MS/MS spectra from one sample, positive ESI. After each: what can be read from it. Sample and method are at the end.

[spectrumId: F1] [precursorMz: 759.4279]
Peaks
61.029=5 "C2H5O2+"
67.055=6 "C5H7+"
73.029=3 "C3H5O2+"
79.055=7 "C6H7+"
81.070=6 "C6H9+"
91.054=5 "C7H7+"
93.070=8 "C7H9+"
95.086=4 "C7H11+"
105.070=5 "C8H9+"
107.086=3 "C8H11+"
119.086=3 "C9H11+"
465.210=11 "C22H34NaO9+"
535.286=7
759.427=100 "C40H64NaO12+ (precursor)"
Result: Tentative composition C40H64NaO12+. Confidence 0.68. Collision energy 27.5.

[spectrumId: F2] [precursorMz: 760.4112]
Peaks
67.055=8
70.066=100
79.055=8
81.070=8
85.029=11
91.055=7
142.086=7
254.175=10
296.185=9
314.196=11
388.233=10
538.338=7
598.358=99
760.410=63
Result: Mass differences fit C6H10O5 to 598.358. By mass alone: 142.086 C7H12NO2+, 91.055 C7H7+, 85.029 C4H5O2+, 81.070 C6H9+, 79.055 C6H7+, 70.066 C4H8N+. Often a marker: 70.066 (proline immonium); isomers are possible. Collision energy 27.5.

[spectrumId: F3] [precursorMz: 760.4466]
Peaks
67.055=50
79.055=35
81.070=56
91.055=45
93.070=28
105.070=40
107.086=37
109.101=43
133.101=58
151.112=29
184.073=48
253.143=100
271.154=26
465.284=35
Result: By mass alone: 151.112 C10H15O+, 133.101 C10H13+, 109.101 C8H13+, 107.086 C8H11+, 105.070 C8H9+, 93.070 C7H9+, 91.055 C7H7+, 81.070 C6H9+, 79.055 C6H7+, 67.055 C5H7+. Often a marker: 91.055 (benzyl or tropylium); isomers are possible. Collision energy 27.5.

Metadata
Species named by the depositors: Stachyurus yunnanensis
Instrument: Q Exactive
Study: Reference metabolome of Stachyurus yunnanensis, several tissues, redundant spectra removed
